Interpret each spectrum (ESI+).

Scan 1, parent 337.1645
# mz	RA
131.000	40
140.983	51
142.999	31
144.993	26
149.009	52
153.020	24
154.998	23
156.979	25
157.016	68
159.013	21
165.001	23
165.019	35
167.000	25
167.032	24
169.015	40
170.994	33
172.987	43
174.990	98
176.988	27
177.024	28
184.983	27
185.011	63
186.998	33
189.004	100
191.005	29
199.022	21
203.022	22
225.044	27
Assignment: Likely metal adduct ion. A better scan would help confirm this. RT 477 s.

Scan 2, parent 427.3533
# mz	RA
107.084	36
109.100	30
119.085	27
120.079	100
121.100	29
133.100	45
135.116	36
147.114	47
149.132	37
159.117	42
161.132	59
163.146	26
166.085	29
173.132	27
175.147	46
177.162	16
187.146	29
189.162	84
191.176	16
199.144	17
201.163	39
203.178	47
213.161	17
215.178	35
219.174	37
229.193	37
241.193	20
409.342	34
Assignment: Losses from the precursor: H2O to 409.342. Candidate ion formulas, none certain: C24H47N2O4+ 0.85. If right, neutral C24H46N2O4, [M+H]+. Under C24H47N2O4+: fragments: 409.342 C24H45N2O3+, 229.193 C17H25+, 219.174 C15H23O+, 215.178 C16H23+, 213.161 C16H21+, 203.178 C15H23+, 201.163 C15H21+, 199.144 C10H19N2O2+, 189.162 C14H21+, 187.146 C14H19+, 177.162 C13H21+, 175.147 C13H19+, 173.132 C13H17+, 166.085 C9H12NO2+, 163.146 C12H19+, 161.132 C12H17+, 159.117 C12H15+, 149.132 C11H17+, 135.116 C10H15+, 133.100 C10H13+, 121.100 C9H13+, 120.079 C8H10N+, 119.085 C9H11+, 109.100 C8H13+, 107.084 C8H11+. RT 499 s.

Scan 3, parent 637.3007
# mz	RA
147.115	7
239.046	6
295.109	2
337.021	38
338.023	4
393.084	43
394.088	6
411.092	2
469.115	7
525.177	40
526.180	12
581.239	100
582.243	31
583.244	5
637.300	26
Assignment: Tentative composition C33H51O8P2+. RT 487 s.
Fragment ions: 147.115 C11H15+ | 239.046 C11H12O4P+ | 393.084 C15H23O8P2+ | 469.115 C21H27O8P2+ | 525.177 C25H35O8P2+ | 581.239 C29H43O8P2+ (C4H8 lost) | 637.300 C33H51O8P2+ precursor
Chance of each structure for C33H50O8P2 [M+H]+: 0.47 CC(C)(C)c1ccc(OP2(=O)OCC3(CO2)COP(=O)(Oc2ccc(C(C)(C)C)cc2C(C)(C)C)OC3)c(C(C)(C)C)c1 | 0.53 other

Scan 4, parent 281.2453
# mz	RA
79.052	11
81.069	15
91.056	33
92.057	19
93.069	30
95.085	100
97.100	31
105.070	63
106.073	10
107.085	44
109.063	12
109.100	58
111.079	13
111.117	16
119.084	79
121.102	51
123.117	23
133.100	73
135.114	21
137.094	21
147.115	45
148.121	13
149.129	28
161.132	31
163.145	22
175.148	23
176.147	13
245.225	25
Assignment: Likely formula C18H32O2 ([M+H]+, ion C18H33O2+). RT 475 s.
Fragment ions: 81.069 C6H9+ | 93.069 C7H9+ | 95.085 C7H11+ | 97.100 C7H13+ | 105.070 C8H9+ | 107.085 C8H11+ | 109.063 C7H9O+ | 109.100 C8H13+ | 111.079 C7H11O+ | 111.117 C8H15+ | 119.084 C9H11+ | 121.102 C9H13+ | 123.117 C9H15+ | 133.100 C10H13+ | 147.115 C11H15+ | 245.225 C18H29+ (2 H2O lost)

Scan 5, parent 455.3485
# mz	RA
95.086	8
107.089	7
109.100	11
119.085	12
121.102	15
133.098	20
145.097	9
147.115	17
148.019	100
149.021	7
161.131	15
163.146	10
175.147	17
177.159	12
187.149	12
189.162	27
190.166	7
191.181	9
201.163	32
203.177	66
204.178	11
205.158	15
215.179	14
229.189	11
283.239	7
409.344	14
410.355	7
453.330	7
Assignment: Ion formula C30H47O3+; adduct and structure open. RT 483 s.
Fragment ions: 95.086 C7H11+ | 109.100 C8H13+ | 119.085 C9H11+ | 121.102 C9H13+ | 147.115 C11H15+ | 161.131 C12H17+ | 163.146 C12H19+ | 175.147 C13H19+ | 187.149 C14H19+ | 189.162 C14H21+ | 201.163 C15H21+ | 203.177 C15H23+ | 205.158 C14H21O+ | 215.179 C16H23+ | 283.239 C21H31+ | 409.344 C29H45O+ (CH2O2 lost)
Chance of each structure for C30H46O3 [M+H]+: 0.05 Ursonic acid, CC1CCC2(C(=O)O)CCC3(C)C(=CCC4C5(C)CCC(=O)C(C)(C)C5CCC43C)C2C1C | 0.05 oleanonic acid, CC1(C)CCC2(C(=O)O)CCC3(C)C(=CCC4C5(C)CCC(=O)C(C)(C)C5CCC43C)C2C1 | 0.03 3-Hydroxy-11-ursen-28,13-olide, CC1CCC23CCC4(C)C5(C)CCC6C(C)(C)C(O)CCC6(C)C5C=CC4(OC2=O)C3C1C | 0.87 other

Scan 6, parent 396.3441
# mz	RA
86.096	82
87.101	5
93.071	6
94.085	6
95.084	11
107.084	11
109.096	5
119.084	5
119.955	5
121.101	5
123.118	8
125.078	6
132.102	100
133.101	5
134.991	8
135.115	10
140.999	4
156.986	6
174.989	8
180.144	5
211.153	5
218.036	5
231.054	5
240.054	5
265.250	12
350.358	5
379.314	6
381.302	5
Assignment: Likely the lipid FA 18:1 amide of leucine (C24H45NO3, [M+H]+). RT 498 s.
Fragment ions: 86.096 C5H12N+ | 93.071 C7H9+ | 95.084 C7H11+ | 107.084 C8H11+ | 119.084 C9H11+ | 121.101 C9H13+ | 132.102 C6H14NO2+ | 133.101 C10H13+ | 135.115 C10H15+ | 265.250 C18H33O+

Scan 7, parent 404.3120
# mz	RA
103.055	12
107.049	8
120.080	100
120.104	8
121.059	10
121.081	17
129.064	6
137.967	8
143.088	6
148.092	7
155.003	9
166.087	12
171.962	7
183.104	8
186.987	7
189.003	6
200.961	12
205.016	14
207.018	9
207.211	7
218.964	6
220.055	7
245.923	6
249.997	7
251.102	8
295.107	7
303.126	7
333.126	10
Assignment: [M+H]+ of C25H41NO3; probably Phe-C16:0, CCCCCCCCCCCCCCCC(=O)NC(Cc1ccccc1)C(=O)O or a near isomer. Class: Carboxylic acids and derivatives. RT 492 s.
Fragment ions: 103.055 C8H7+ | 107.049 C7H7O+ | 120.080 C8H10N+ | 166.087 C9H12NO2+ | 207.211 C15H27+
Chance of each structure for C25H41NO3 [M+H]+: 0.47 Phe-C16:0, CCCCCCCCCCCCCCCC(=O)NC(Cc1ccccc1)C(=O)O | 0.53 other

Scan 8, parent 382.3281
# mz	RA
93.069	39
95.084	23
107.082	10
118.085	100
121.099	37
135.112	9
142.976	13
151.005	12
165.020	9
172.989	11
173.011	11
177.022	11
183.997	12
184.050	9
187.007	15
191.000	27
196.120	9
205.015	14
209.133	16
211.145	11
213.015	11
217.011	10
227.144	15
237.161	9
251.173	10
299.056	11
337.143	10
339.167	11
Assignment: Tentatively the lipid FA 18:1 amide of valine (C23H43NO3, [M+H]+). Some main peaks are unassigned, so the spectrum may be mixed. RT 487 s.

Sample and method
Species: Mus musculus
Mass spectrometer: impact
Health: healthy
Method: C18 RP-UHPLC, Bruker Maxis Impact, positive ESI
Material: caecum tissue
Extract: methanol-water (1:1)
Data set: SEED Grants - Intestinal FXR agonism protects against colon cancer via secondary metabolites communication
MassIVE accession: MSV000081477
